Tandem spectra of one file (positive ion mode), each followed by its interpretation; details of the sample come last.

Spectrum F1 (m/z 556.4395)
Minor	134.087 / 184.070 / 221.134 [C17H17+] / 385.274
Major	89.059 [C4H9O2+] / 133.086 [C6H13O3+] / 177.109 / 371.223 [C16H35O9+] / 372.231
What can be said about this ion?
Likely Octaethylene glycol monododecyl ether, CCCCCCCCCCCCOCCOCCOCCOCCOCCOCCOCCOCCO or a close isomer (C28H58O9, [M+NH4]+). Class: Organooxygen compounds. It comes off at 465 s.
Candidates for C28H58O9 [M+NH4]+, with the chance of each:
  74% Octaethylene glycol monododecyl ether, CCCCCCCCCCCCOCCOCCOCCOCCOCCOCCOCCOCCO
  26% none of these

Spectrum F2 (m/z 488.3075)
Minor	120.966 / 184.072 / 194.997 / 308.941 / 337.204 / 365.298 [C21H42NaO3+] / 427.253 [C21H41NaO5P+ (loss of C2H7NO)] / 447.272 / 461.233 / 478.333 / 479.237 / 488.311 [C23H48NNaO6P+ precursor]
Major	176.990 / 445.267 [C21H43NaO6P+ (loss of C2H5N)] / 446.265 [C20H42NNaO6P+ (loss of C3H6)]
What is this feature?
Probably LPE O-18:1, C23H48NO6P, as [M+Na]+. It comes off at 467 s.

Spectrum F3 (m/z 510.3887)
Minor	86.096 [C5H12N+] / 105.110 / 166.061 [C5H13NO3P+] / 185.075
Major	104.106 [C5H14NO+] / 124.999 [C2H6O4P+] / 181.024 [C5H10O5P+] / 184.072 [C5H15NO4P+] / 240.098 [C8H19NO5P+] / 508.373 / 510.387 [C26H57NO6P+ precursor]
Identity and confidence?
Ion C26H57NO6P+, likely [M+H]+ of C26H56NO6P; structure open. Class: Glycerophospholipids. It comes off at 470 s.

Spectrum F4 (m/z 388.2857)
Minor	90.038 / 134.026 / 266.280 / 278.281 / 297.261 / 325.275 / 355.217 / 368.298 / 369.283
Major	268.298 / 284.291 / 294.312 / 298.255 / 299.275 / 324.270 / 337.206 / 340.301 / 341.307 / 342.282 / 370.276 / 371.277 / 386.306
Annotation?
Mass differences fit H2O to 370.276, CH2O2 to 342.282, CH2O2 + H2O to 324.270. It comes off at 494 s.

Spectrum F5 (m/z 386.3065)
Minor	87.025 / 88.021 [C3H6NS+] / 90.037 [C3H8NS+] / 95.086 [C7H11+] / 134.026 [C4H8NO2S+] / 269.301 / 294.313 [C20H40N+ (loss of C2H4O2S)] / 295.317 / 297.259 [C19H37S+ (loss of C3H7NO2)] / 300.277 / 306.315 [C21H40N+ (loss of CH4O2S)] / 323.275 [C21H39S+ (loss of CH5NO2)] / 324.272 [C20H38NS+ (loss of C2H6O2)] / 341.304 / 342.297 / 368.298 [C22H42NOS+ (loss of H2O)] / 369.279 [C22H41O2S+ (loss of NH3)] / 370.279 [C21H40NO2S+ (loss of CH4)]
Major	268.298 [C18H38N+] / 299.273 / 340.301 [C21H42NS+ (loss of CH2O2)] / 386.307 [C22H44NO2S+ precursor]
Best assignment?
Ion formula probably C22H44NO2S+. It comes off at 495 s.

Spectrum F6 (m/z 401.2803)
Minor	86.099 / 116.016 [C4H6NOS+] / 116.050 [C8H6N+] / 124.999 / 130.052 / 162.020 / 163.009 / 184.071 / 238.253 [C16H32N+] / 241.268 / 252.267 [C17H34N+] / 264.265 [C18H34N+] / 281.230 [C18H33S+] / 283.248 / 300.255 / 337.200 / 343.195 / 384.249
Major	240.266 [C16H34N+] / 298.258 [C18H36NS+] / 299.263 / 401.284 [C21H41N2O3S+ precursor]
Annotation?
Ion C21H41N2O3S+, likely [M+H]+ of C21H40N2O3S; structure open. Class: Carboxylic acids and derivatives. It comes off at 502 s.
Candidates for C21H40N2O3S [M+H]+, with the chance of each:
  18% CCCCCCCCCCCCCCCC1NC(C(=O)NCC(=O)O)CS1 (in silico)
  82% none of these

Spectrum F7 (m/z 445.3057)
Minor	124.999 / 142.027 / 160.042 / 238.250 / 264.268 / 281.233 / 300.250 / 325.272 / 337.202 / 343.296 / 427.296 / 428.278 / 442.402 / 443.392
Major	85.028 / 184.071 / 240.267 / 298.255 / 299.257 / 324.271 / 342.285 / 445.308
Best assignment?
Formula candidates: C26H41N2O4+, score 0.57; C23H45N2O4S+, score 0.39. If right, neutral C26H40N2O4, [M+H]+. If C26H41N2O4+: assigned ions: 428.278 C26H38NO4+, 427.296 C26H39N2O3+, 324.271 C23H34N+, 300.250 C17H34NO3+, 298.255 C21H32N+, 264.268 C18H34N+, 240.267 C16H34N+, 238.250 C16H32N+, 124.999 C4HN2O3+, 85.028 C4H5O2+. Mass differences fit H2O to 427.296. It comes off at 505 s.

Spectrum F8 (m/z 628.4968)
Minor	178.111 / 184.071 / 203.177 [C15H23+] / 221.134 / 342.304 / 371.225 [C16H35O9+] / 416.259 / 625.032
Major	89.060 [C4H9O2+] / 133.085 [C6H13O3+] / 177.110 [C8H17O4+] / 341.303 [C21H41O3+] / 415.249 [C18H39O10+]
What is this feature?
Ion C32H70NO10+, likely [M+NH4]+ of C32H66O10; structure open. It comes off at 507 s.
Candidates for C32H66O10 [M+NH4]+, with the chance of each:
  28% CCCCCCCCCCCCCCOCCOCCOCCOCCOCCOCCOCCOCCOCCO
  7% CCCCCCCCCCCCC(C)OCCOCCOCCOCCOCCOCCOCCOCCOCCO (in silico)
  65% none of these

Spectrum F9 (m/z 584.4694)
Major	89.058 [C4H9O2+] / 133.084 [C6H13O3+] / 134.087 / 177.111 [C8H17O4+] / 371.226 [C16H35O9+] / 558.003
Annotation?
Tentatively CCCCCCCCCCCCCCOCCOCCOCCOCCOCCOCCOCCOCCO or a related isomer (C30H62O9, [M+NH4]+). Class: Organooxygen compounds. It comes off at 510 s.
Candidates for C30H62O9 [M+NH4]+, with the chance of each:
  59% CCCCCCCCCCCCCCOCCOCCOCCOCCOCCOCCOCCOCCO
  41% none of these

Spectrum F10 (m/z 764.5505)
Minor	86.096 / 185.075 / 279.266 / 559.506 / 581.489 / 707.483
Major	146.980 [C2H5NaO4P+] / 184.072 / 705.479 [C39H71NaO7P+ (loss of C3H9N)] / 706.484 / 764.552 [C42H80NNaO7P+ precursor]
What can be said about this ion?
Ion formula probably C42H80NNaO7P+. It comes off at 514 s.

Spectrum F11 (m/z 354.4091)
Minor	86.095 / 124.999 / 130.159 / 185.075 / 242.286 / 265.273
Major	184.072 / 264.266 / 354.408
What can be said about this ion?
Low-mass fragments fit 130.159 C8H20N+, 86.095 C5H12N+. It comes off at 534 s.

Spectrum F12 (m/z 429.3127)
Minor	116.016 [C4H6NOS+] / 116.052 [C5H10NS+] / 130.049 [C5H8NO3+] / 144.010 [C5H6NO2S+] / 269.301 / 280.296 [C19H38N+] / 283.243 / 292.301 / 309.257 [C20H37S+] / 328.286 / 412.290 [C23H42NO3S+ (loss of NH3)]
Major	268.297 [C18H38N+] / 326.290 [C20H40NS+] / 327.291 / 429.313 [C23H45N2O3S+ precursor]
Best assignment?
Ion C23H45N2O3S+, likely [M+H]+ of C23H44N2O3S; structure open. Class: Carboxylic acids and derivatives. It comes off at 545 s.
Candidates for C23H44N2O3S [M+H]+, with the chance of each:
  10% CCCCCCCCCCCCCCCCCC1NC(C(=O)NCC(=O)O)CS1 (in silico)
  7% CCCCCCCCC=CCCCCCCCCNC(CS)C(=O)NCC(=O)O (in silico)
  83% none of these

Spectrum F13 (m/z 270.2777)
Minor	84.080 [C5H10N+] / 137.041 / 252.267 [C17H34N+ (loss of H2O)]
Major	270.277 [C17H36NO+ precursor]
Best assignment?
Ion C17H36NO+, likely [M+H]+ of C17H35NO; structure open. It comes off at 569 s.

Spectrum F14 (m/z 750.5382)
Minor	93.071 / 121.100 [C9H13+] / 133.101 / 135.117 / 147.116 [C11H15+] / 161.131 / 185.076 / 203.179 [C15H23+] / 269.227 [C20H29+] / 292.299 [C20H38N+] / 307.299 [C21H39O+] / 387.288 [C25H39O3+] / 388.294 / 391.279 / 392.291 / 609.515 / 694.510 [C40H73NO6P+ (loss of C3H4O)] / 747.602
Major	184.072 [C5H15NO4P+] / 361.272 [C23H37O3+] / 362.277 / 390.275
What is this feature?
Composition C43H77NO7P+; not identified further. Class: Glycerophospholipids. This scan alone may not settle the call. It comes off at 571 s.

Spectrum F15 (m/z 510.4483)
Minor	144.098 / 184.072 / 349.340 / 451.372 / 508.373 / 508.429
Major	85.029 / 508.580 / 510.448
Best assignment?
Ion formula probably C31H60NO4+. This scan alone may not settle the call. It comes off at 573 s.

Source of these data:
Source given for the study: food metagenome
Mass spectrometer: maXis
Material: Chuck_roast_raw
Title: Qemistree Food data set with inputs
MassIVE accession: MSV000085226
